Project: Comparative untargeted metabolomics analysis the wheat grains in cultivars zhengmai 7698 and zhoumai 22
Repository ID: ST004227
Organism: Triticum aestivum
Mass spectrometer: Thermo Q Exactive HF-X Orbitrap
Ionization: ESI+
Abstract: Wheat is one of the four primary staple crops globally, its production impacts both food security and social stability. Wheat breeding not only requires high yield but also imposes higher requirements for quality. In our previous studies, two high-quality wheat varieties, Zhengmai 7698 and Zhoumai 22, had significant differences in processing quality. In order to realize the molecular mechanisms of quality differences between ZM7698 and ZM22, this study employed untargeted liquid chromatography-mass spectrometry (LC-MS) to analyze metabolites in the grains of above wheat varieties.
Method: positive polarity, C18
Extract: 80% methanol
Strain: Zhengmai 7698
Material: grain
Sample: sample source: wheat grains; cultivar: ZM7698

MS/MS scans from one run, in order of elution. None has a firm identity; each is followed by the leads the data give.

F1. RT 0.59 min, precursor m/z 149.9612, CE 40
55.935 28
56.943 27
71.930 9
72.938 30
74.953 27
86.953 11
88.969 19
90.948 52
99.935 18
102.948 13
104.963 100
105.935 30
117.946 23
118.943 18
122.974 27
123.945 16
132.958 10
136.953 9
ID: Reads as inorganic or metal-containing ion. The spectrum may be mixed.

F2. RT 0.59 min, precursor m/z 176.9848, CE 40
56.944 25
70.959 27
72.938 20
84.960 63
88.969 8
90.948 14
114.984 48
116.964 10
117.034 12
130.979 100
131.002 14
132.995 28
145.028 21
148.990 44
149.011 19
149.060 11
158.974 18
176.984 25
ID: Reads as inorganic or metal-containing ion. The spectrum may be mixed.

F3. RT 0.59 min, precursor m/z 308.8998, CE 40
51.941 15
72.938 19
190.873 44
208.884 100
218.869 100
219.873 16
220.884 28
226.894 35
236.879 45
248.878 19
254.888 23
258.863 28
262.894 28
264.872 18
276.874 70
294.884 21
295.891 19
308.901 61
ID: Reads as inorganic or metal-containing ion. The spectrum may be mixed.

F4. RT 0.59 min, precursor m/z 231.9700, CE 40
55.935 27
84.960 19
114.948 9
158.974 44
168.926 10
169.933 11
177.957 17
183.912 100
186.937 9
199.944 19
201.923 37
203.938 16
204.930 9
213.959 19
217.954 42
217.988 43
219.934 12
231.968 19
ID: Reads as inorganic or metal-containing ion. The spectrum may be mixed.

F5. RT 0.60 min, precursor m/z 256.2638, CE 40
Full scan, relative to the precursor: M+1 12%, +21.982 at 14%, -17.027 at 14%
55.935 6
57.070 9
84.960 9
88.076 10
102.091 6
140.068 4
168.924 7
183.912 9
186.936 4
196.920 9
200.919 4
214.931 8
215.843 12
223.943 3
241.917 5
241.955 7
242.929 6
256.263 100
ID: Main product ions: 88.076 C4H10NO+, 57.070 C4H9+. Best ion formula, uncertain: C16H34NO+.

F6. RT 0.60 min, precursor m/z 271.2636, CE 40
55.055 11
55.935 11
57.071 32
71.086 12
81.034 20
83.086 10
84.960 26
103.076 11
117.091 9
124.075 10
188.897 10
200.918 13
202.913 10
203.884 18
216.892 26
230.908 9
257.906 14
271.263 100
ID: Fragments: 71.086 C5H11+, 57.071 C4H9+, 55.055 C4H7+. Ion C17H35O2+, likely [M+H]+ of C17H34O2; structure open. The spectrum may be mixed.

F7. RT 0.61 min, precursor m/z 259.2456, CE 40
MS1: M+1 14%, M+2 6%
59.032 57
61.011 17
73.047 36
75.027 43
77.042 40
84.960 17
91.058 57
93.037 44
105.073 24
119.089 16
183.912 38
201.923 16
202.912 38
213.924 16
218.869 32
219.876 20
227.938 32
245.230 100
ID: No annotation.

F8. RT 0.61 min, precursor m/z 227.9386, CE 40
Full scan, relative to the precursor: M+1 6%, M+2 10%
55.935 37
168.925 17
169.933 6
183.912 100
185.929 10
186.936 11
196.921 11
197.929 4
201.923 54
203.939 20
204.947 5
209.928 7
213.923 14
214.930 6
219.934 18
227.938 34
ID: Reads as inorganic or metal-containing ion.

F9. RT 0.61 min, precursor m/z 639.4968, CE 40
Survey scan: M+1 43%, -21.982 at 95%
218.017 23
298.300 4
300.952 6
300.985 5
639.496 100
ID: Best ion formula, uncertain: C39H68NaO5+. Another ion of the same compound would help confirm this.

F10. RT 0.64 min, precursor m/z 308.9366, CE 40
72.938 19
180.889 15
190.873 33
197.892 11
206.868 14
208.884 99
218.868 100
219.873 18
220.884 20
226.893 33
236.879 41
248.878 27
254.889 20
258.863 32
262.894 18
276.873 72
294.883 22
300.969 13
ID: Reads as inorganic or metal-containing ion. The spectrum may be mixed.

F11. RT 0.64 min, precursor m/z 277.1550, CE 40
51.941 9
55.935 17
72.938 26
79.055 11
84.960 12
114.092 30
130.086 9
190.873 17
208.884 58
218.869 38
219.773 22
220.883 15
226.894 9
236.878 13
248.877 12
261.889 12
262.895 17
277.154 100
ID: Small ions: 79.055 C6H7+. The spectrum may be mixed.

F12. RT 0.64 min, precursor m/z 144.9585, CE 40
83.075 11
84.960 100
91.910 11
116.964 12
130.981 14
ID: Reads as inorganic or metal-containing ion. The spectrum may be mixed.

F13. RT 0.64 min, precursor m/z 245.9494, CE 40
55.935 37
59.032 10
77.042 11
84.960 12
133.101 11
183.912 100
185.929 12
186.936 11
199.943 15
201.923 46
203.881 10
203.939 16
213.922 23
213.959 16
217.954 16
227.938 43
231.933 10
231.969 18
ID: Reads as inorganic or metal-containing ion. The spectrum may be mixed.

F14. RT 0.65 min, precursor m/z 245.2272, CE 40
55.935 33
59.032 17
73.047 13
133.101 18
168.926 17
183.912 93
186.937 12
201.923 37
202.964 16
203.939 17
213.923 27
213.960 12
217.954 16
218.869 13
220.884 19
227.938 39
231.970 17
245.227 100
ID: Small ions: 133.101 C10H13+. The spectrum may be mixed.

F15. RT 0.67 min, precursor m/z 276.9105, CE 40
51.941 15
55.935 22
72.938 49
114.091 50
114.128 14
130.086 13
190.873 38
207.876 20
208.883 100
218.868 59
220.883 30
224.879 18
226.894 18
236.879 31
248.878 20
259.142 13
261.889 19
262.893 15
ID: Reads as inorganic or metal-containing ion. The spectrum may be mixed.

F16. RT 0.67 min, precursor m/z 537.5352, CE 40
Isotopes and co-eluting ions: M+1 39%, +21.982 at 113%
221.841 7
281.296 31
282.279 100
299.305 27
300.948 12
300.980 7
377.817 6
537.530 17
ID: Fragments: 299.305 C18H39N2O+, 282.279 C18H36NO+, 281.296 C18H37N2+. [M+H]+ of C34H68N2O2; a weak lead is N-[2-(hexadecanoylamino)ethyl]hexadecanamide, CCCCCCCCCCCCCCCC(=O)NCCNC(=O)CCCCCCCCCCCCCCC or something close to it. Likely class: Fatty Acyls.
Ranked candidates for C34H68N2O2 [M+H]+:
  42% N-[2-(hexadecanoylamino)ethyl]hexadecanamide, CCCCCCCCCCCCCCCC(=O)NCCNC(=O)CCCCCCCCCCCCCCC
  4% 2-hexyl-N-[2-(2-hexyldecanoylamino)ethyl]decanamide, CCCCCCCCC(CCCCCC)C(=O)NCCNC(=O)C(CCCCCC)CCCCCCCC
  54% not listed

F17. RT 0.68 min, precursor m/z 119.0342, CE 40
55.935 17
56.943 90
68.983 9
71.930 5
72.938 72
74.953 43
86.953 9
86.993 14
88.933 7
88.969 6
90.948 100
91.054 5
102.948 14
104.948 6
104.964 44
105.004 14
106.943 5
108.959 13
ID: Reads as inorganic or metal-containing ion. The spectrum may be mixed.

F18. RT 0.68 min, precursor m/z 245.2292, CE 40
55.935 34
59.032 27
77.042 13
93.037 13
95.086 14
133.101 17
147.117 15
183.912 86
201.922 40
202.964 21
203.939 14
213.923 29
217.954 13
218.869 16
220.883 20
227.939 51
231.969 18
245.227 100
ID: Unknown. The spectrum may be mixed.

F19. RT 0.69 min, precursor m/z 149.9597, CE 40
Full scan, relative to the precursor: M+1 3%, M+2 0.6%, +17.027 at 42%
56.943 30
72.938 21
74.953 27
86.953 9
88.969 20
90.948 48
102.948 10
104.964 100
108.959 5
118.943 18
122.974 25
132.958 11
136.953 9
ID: Reads as inorganic or metal-containing ion.

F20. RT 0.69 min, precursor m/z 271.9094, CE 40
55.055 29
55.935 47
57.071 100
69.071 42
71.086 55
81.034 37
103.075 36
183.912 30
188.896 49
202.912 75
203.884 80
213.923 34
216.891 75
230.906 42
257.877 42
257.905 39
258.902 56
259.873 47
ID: Reads as inorganic or metal-containing ion. The spectrum may be mixed.

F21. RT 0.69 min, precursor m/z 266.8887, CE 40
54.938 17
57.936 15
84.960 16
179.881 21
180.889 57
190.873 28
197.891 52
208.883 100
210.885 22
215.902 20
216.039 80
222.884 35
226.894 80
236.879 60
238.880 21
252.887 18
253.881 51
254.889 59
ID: Reads as inorganic or metal-containing ion. The spectrum may be mixed.

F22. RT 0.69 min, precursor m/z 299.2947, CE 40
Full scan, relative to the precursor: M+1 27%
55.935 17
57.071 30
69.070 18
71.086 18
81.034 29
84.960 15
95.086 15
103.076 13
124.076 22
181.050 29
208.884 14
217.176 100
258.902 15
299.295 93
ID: Peaks explained: 95.086 C7H11+, 71.086 C5H11+, 69.070 C5H9+, 57.071 C4H9+. Best ion formula, uncertain: C19H39O2+.

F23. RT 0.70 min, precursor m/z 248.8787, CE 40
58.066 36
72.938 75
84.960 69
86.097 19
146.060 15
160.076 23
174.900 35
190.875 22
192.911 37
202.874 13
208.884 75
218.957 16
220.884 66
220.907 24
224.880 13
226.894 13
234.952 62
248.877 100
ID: Reads as inorganic or metal-containing ion. The spectrum may be mixed.

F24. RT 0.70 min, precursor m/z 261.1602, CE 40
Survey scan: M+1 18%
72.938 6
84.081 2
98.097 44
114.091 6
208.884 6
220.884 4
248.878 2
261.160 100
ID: Reads as inorganic or metal-containing ion. A better scan would help confirm this.

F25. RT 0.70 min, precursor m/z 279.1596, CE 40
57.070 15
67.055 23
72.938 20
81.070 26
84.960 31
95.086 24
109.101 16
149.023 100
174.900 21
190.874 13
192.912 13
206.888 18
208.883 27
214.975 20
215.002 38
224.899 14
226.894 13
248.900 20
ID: Composition C16H23O4+; not identified further. Some main peaks are unassigned, so the spectrum may be mixed. The spectrum may be mixed.
